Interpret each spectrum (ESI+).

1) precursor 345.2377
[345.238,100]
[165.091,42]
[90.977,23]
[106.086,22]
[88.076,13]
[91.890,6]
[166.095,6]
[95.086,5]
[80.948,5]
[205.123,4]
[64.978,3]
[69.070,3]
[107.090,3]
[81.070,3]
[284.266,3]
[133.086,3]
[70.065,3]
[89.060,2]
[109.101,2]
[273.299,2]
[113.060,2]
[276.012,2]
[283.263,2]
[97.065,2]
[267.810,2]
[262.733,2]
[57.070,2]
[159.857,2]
Fragments with one fitting formula: 133.086 C6H13O3+, 113.060 C6H9O2+, 109.101 C8H13+, 106.086 C4H12NO2+, 95.086 C7H11+, 89.060 C4H9O2+, 88.076 C4H10NO+, 81.070 C6H9+, 70.065 C4H8N+, 69.070 C5H9+. No formula scored well. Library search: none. Eluted at 6.1 min.

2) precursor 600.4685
[89.060,100] <C4H9O2+>
[133.086,58] <C6H13O3+>
[177.113,14] <C8H17O4+>
[415.254,6] <C18H39O10+>
[87.044,5] <C4H7O2+>
[90.063,4]
[134.089,4]
[131.071,3]
[71.086,2]
Likely Polidocanol, CCCCCCCCCCCCOCCOCCOCCOCCOCCOCCOCCOCCOCCO or a close isomer (C30H62O10, [M+NH4]+). Class: Organooxygen compounds. Eluted at 5.9 min.
Possible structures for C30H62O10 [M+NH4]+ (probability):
- Polidocanol, CCCCCCCCCCCCOCCOCCOCCOCCOCCOCCOCCOCCOCCO 0.86
- none of these 0.14

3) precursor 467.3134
[467.314,100] <C28H44NaO4+ precursor>
[155.011,18]
[89.060,9]
[151.076,9] <C9H11O2+>
[98.984,8]
[317.246,8] <C19H34NaO2+>
[174.113,7]
[133.086,6]
[51.923,4]
[91.891,4]
[128.107,4]
[97.102,4] <C7H13+>
[85.101,4] <C6H13+>
[191.107,4] <C12H15O2+>
[71.086,4] <C5H11+>
[283.174,3]
[341.207,3]
[173.021,3] <C8H6NaO3+>
[177.091,3] <C11H13O2+>
[318.249,3]
[257.205,2]
[423.417,2]
[123.117,2] <C9H15+>
[57.070,2] <C4H9+>
[395.956,2]
[321.751,2]
[317.263,2]
[81.094,2]
Best ion formula, uncertain: C28H44NaO4+. This scan alone may not settle the call. Eluted at 5.9 min.

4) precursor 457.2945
[457.293,100] <C26H42NaO5+ precursor>
[115.037,59] <C3H8NaO3+>
[83.086,17] <C6H11+>
[165.091,12] <C10H13O2+>
[285.185,10] <C19H25O2+>
[116.040,9]
[109.101,6] <C8H13+>
[81.070,5] <C6H9+>
[121.101,5] <C9H13+>
[69.070,5] <C5H9+>
[107.086,5] <C8H11+>
[441.337,5]
[364.292,4]
[57.070,4] <C4H9+>
[89.060,4]
[95.086,4] <C7H11+>
[173.097,3] <C12H13O+>
[391.283,3] <C22H40NaO4+ (C4H2O lost)>
[121.065,3] <C8H9O+>
[123.117,3] <C9H15+>
[93.070,3] <C7H9+>
[97.101,3] <C7H13+>
[303.196,3] <C19H27O3+>
[71.086,2] <C5H11+>
[267.176,2]
[149.133,2]
[157.102,2]
[119.086,2]
Best ion formula, uncertain: C26H42NaO5+. This scan alone may not settle the call. Eluted at 6.0 min.

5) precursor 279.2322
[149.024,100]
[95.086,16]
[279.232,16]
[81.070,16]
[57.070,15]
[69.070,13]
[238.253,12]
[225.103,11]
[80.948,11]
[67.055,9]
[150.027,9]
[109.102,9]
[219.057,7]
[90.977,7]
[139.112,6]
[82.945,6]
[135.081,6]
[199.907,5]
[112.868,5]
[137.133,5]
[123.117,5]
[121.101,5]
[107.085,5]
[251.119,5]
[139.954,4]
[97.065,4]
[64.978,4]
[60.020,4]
Ion formula C18H31O2+; adduct and structure open. This scan alone may not settle the call. Much of the strong signal is not assigned to this ion. Eluted at 5.9 min.

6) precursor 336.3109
[151.097,100] <C6H15O4+>
[89.060,79]
[133.086,13]
[113.060,11] <C6H9O2+>
[81.070,6] <C6H9+>
[152.100,6]
[95.086,5] <C7H11+>
[67.055,5] <C5H7+>
[85.029,5] <C4H5O2+>
[107.070,5] <C4H11O3+>
[121.101,4]
[90.063,4]
[135.117,3]
[57.070,3]
[109.101,3]
[95.049,3]
[87.044,3]
[93.070,2]
[79.055,2]
[71.086,2]
Likely Triethylene Glycol Monododecyl Ether, CCCCCCCCCCCCOCCOCCOCCO or a close isomer (C18H38O4, [M+NH4]+). Class: Organooxygen compounds. Eluted at 6.0 min.
Possible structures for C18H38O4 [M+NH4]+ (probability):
- Triethylene Glycol Monododecyl Ether, CCCCCCCCCCCCOCCOCCOCCO 0.50
- none of these 0.50

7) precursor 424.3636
[89.060,100]
[133.086,61]
[239.149,59] <C10H23O6+>
[177.112,9]
[240.153,6]
[57.070,5] <C4H9+>
[71.086,5] <C5H11+>
[151.097,5] <C6H15O4+>
[195.123,5] <C8H19O5+>
[90.063,4]
[134.090,4]
[85.101,3]
[87.044,2]
Likely Laureth-5, CCCCCCCCCCCCOCCOCCOCCOCCOCCO or a close isomer (C22H46O6, [M+NH4]+). Class: Organooxygen compounds. Eluted at 6.0 min.
Possible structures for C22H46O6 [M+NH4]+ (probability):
- Laureth-5, CCCCCCCCCCCCOCCOCCOCCOCCOCCO 0.49
- CCCCCCCCCCC(C)OCCOCCOCCOCCOCCO 0.17
- CCCCCCCCCC(CC)OCCOCCOCCOCCOCCO 0.09
- CCCCCCCC(CCCC)OCCOCCOCCOCCOCCO 0.04
- none of these 0.21

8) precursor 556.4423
[89.060,100] <C4H9O2+>
[133.086,62] <C6H13O3+>
[177.112,15] <C8H17O4+>
[371.228,13] <C16H35O9+>
[87.044,5] <C4H7O2+>
[90.063,4]
[134.090,4]
[372.232,3]
[71.086,3]
[57.070,2]
[85.101,2]
[327.202,2]
Likely Octaethylene glycol monododecyl ether, CCCCCCCCCCCCOCCOCCOCCOCCOCCOCCOCCOCCO or a close isomer (C28H58O9, [M+NH4]+). Class: Organooxygen compounds. Eluted at 5.9 min.
Possible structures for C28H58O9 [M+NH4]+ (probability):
- Octaethylene glycol monododecyl ether, CCCCCCCCCCCCOCCOCCOCCOCCOCCOCCOCCOCCO 0.73
- none of these 0.27

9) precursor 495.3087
[155.011,100] <C3H8O5P+>
[98.984,54] <H4O4P+>
[165.091,49] <C10H13O2+>
[173.021,22] <C3H10O6P+>
[229.048,12] <C6H14O7P+>
[95.086,12] <C7H11+>
[81.070,11] <C6H9+>
[103.039,10] <C4H7O3+>
[89.060,10] <C4H9O2+>
[109.101,8] <C8H13+>
[57.070,8] <C4H9+>
[166.095,7]
[83.086,6] <C6H11+>
[69.070,6] <C5H9+>
[156.014,5]
[67.055,5] <C5H7+>
[71.086,5] <C5H11+>
[97.101,5] <C7H13+>
[91.891,4]
[133.086,4] <C6H13O3+>
[93.070,4] <C7H9+>
[87.044,4]
[85.101,4]
[123.117,4]
[343.221,4]
[205.123,3]
[135.117,3]
[57.034,3]
Likely formula C24H47O8P ([M+H]+, ion C24H48O8P+). Class: Glycerophospholipids. Eluted at 6.0 min.

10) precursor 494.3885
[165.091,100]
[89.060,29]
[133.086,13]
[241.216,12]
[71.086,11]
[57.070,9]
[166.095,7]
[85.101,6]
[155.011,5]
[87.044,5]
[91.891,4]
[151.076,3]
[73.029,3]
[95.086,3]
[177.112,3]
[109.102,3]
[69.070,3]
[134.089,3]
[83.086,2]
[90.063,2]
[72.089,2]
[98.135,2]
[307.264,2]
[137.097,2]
Fragments with one fitting formula: 133.086 C6H13O3+, 89.060 C4H9O2+, 87.044 C4H7O2+, 85.101 C6H13+, 71.086 C5H11+, 57.070 C4H9+. Possible markers: 89.060 (polyethylene glycol unit). No formula scored well. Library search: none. Eluted at 5.9 min.

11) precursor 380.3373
[195.123,100] <C8H19O5+>
[89.060,97]
[133.086,48]
[196.127,9]
[177.112,8]
[151.097,8] <C6H15O4+>
[107.070,6] <C4H11O3+>
[90.063,5]
[134.090,3]
[57.070,2]
[71.086,2]
[M+NH4]+ of C20H42O5; a weak lead is 3,6,9,12-Tetraoxatetracosan-1-ol, CCCCCCCCCCCCOCCOCCOCCOCCO or something close to it. Class: Organooxygen compounds. Eluted at 6.0 min.
Possible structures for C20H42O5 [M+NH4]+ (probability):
- 3,6,9,12-Tetraoxatetracosan-1-ol, CCCCCCCCCCCCOCCOCCOCCOCCO 0.69
- 2-[2-[2-(2-dodecan-2-yloxyethoxy)ethoxy]ethoxy]ethanol, CCCCCCCCCCC(C)OCCOCCOCCOCCO 0.09
- 2-[2-[2-(2-dodecan-3-yloxyethoxy)ethoxy]ethoxy]ethanol, CCCCCCCCCC(CC)OCCOCCOCCOCCO 0.06
- none of these 0.16

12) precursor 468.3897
[89.060,100]
[133.086,59]
[283.175,43] <C12H27O7+>
[177.113,17]
[284.179,6]
[57.070,6] <C4H9+>
[71.086,6] <C5H11+>
[90.063,4]
[195.123,4]
[87.044,3]
[85.101,3]
[134.090,3]
[155.011,3]
[239.149,3]
[221.139,2]
Likely formula C24H50O7 ([M+NH4]+, ion C24H54NO7+). Class: Organooxygen compounds. Eluted at 6.0 min.
Possible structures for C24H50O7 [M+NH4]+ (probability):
- Hexaethylene glycol monododecyl ether, CCCCCCCCCCCCOCCOCCOCCOCCOCCOCCO 0.38
- CCCCCCCCCCC(C)OCCOCCOCCOCCOCCOCCO (in silico) 0.05
- none of these 0.57

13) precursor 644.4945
[89.060,100] <C4H9O2+>
[133.086,57] <C6H13O3+>
[177.112,12] <C8H17O4+>
[87.044,9] <C4H7O2+>
[459.280,4] <C20H43O11+>
[134.090,3]
[90.063,3]
[131.071,3]
[73.065,3]
[57.070,3]
[85.101,2]
Likely formula C32H66O11 ([M+NH4]+, ion C32H70NO11+). Class: Organooxygen compounds. Eluted at 5.9 min.
Possible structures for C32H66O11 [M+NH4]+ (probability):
- CCCCCCCCCCCCOCCOCCOCCOCCOCCOCCOCCOCCOCCOCCO 0.37
- CC(C)CC(C)CC(CC(C)C)OCCOCCOCCOCCOCCOCCOCCOCCOCCOCCO 0.06
- CCCCCCCCCCC(C)OCCOCCOCCOCCOCCOCCOCCOCCOCCOCCO (in silico) 0.04
- none of these 0.53

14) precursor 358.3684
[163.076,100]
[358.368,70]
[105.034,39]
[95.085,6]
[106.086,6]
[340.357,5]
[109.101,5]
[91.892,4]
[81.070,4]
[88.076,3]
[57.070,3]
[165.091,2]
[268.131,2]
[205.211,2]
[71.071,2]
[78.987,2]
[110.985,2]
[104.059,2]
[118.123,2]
Ion formula C22H48NO2+; adduct and structure open. Eluted at 5.9 min.

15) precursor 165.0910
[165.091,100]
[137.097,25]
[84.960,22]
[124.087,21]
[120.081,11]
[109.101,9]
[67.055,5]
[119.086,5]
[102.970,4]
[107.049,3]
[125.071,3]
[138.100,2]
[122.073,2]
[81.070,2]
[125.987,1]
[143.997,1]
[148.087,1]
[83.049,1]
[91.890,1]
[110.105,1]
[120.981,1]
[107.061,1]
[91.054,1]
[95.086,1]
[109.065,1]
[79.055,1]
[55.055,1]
Precursor loses CO to 137.097, CH2O2 to 119.086. Fragments with one fitting formula: 137.097 C9H13O+, 125.071 C6H9N2O+, 124.087 C6H10N3+, 120.081 C8H10N+, 119.086 C9H11+, 109.101 C8H13+, 107.049 C7H7O+, 81.070 C6H9+, 67.055 C5H7+. Possible markers: 120.081 (phenylalanine immonium). No formula scored well. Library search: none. Eluted at 6.1 min.

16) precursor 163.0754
[105.034,100] <C7H5O+ (C3H6O lost)>
[163.076,33] <C10H11O2+ precursor>
[106.037,14]
[57.070,8]
[91.891,8]
[146.082,5]
[144.066,5]
[89.060,5]
[137.071,4]
[68.014,3]
[65.040,3]
Ion formula C10H11O2+; adduct and structure open. This scan alone may not settle the call. Eluted at 5.9 min.
Possible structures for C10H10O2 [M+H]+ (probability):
- Benzoylacetone, CC(=O)CC(=O)c1ccccc1 0.37
- Allyl benzoate, C=CCOC(=O)c1ccccc1 0.09
- none of these 0.54

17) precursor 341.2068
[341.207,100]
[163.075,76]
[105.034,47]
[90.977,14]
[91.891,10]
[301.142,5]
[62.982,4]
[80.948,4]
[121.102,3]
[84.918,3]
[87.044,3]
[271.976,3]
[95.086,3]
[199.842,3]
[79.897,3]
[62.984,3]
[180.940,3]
Tentative formulas, best first: C17H29N2O5+ (47% of fragment height). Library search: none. Eluted at 5.9 min.

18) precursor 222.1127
[222.113,100] <C12H16NO3+ precursor>
[119.049,56] <C8H7O+>
[58.066,54] <C3H8N+>
[178.123,41] <C11H16NO+ (CO2 lost)>
[141.959,37]
[113.964,31]
[159.969,24]
[165.055,18] <C9H9O3+ (C3H7N lost)>
[93.070,14] <C7H9+>
[91.054,14] <C7H7+>
[135.044,13] <C8H7O2+ (C4H9NO lost)>
[131.975,9]
[163.039,8] <C9H7O3+ (C3H9N lost)>
[120.053,8]
[200.973,8]
[91.891,7]
[155.975,7]
[121.065,6] <C8H9O+>
[140.962,6]
[179.127,6]
[73.029,5] <C3H5O2+>
[177.957,5]
[60.081,5] <C3H10N+>
[59.074,4]
[118.042,4]
[139.964,4]
[72.937,3]
[79.054,3] <C6H7+>
Best ion formula, uncertain: C12H16NO3+. Eluted at 5.9 min.

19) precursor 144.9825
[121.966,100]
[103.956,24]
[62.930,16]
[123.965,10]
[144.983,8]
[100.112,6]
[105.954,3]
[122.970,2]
Reads as inorganic or metal-containing ion. Eluted at 5.9 min.

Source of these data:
Species: Homo sapiens
Mass spectrometer: Q Exactive
Study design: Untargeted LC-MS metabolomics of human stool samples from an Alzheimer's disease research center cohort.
Material: stool
Title: U19 Stanford ADRC Samples
Accession: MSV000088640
